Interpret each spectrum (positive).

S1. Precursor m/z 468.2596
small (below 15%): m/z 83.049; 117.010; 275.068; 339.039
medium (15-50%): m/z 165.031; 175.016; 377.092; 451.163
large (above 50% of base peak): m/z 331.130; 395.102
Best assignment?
C24H38NO8+; most likely C24H34O8 as [M+NH4]+. No structure assigned. Some main peaks are unassigned, so the spectrum may be mixed. tR 8.4 min.

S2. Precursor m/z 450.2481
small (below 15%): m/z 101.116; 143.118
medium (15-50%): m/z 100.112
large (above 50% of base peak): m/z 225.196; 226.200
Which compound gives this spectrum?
Best ion formula, uncertain: C24H36NO7+. A better scan would help confirm this. Some main peaks are unassigned, so the spectrum may be mixed. tR 8.4 min.

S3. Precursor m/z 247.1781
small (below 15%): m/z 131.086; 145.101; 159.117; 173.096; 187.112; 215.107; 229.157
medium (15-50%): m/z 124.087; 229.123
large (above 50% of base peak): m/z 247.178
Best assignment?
Composition C13H24N2NaO+; not identified further. This ion alone may not settle the call. tR 8.4 min.

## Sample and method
Source given for the study: Ocean Environmental Samples
Mass spectrometer: Q Exactive
Study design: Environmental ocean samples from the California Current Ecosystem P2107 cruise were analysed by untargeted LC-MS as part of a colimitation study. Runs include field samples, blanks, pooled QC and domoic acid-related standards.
Method: Q Exactive
Title: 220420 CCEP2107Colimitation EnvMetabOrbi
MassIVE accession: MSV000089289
